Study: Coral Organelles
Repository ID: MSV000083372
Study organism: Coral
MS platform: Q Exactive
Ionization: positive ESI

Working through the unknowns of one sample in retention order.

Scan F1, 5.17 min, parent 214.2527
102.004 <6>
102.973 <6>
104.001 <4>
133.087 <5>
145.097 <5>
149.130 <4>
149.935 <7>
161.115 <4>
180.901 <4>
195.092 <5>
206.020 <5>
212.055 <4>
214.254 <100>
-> Tentative composition C14H32N+. This scan alone may not settle the call.

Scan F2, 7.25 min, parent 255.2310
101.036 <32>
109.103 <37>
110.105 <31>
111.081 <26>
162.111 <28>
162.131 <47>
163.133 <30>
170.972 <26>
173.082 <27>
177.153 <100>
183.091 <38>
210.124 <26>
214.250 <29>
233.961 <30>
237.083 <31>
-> Tentative composition C16H31O2+. This scan alone may not settle the call. Some main peaks are unassigned, so the spectrum may be mixed.

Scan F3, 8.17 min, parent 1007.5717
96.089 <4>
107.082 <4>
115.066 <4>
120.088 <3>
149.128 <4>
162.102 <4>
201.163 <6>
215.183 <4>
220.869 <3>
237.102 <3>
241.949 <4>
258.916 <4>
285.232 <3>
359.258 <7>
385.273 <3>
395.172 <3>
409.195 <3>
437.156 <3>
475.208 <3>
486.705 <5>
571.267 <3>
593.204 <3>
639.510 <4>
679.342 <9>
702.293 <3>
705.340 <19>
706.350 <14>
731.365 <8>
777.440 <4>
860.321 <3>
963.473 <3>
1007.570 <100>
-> By mass alone: 149.128 C6H17N2O2+, 107.082 C3H11N2O2+.

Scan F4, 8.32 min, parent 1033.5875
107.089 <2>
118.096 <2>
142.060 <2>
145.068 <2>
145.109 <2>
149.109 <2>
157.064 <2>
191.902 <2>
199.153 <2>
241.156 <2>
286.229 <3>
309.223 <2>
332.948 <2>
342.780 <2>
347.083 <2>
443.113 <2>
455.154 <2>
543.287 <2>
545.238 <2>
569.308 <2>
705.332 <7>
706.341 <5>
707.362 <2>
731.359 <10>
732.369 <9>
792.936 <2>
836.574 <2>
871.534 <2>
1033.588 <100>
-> Losses from the precursor: C6H10O5 to 871.534. By mass alone: 145.109 C5H13N4O+.

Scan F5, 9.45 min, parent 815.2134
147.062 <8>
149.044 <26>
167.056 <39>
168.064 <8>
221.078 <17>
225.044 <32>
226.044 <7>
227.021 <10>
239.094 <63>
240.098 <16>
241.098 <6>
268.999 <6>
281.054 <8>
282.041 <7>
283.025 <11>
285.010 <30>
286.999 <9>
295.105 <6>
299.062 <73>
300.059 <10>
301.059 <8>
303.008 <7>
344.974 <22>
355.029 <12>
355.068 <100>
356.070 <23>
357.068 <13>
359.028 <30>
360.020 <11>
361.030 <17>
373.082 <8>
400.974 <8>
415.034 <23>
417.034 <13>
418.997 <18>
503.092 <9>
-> Reads as siloxane background ion. (p = 0.95)
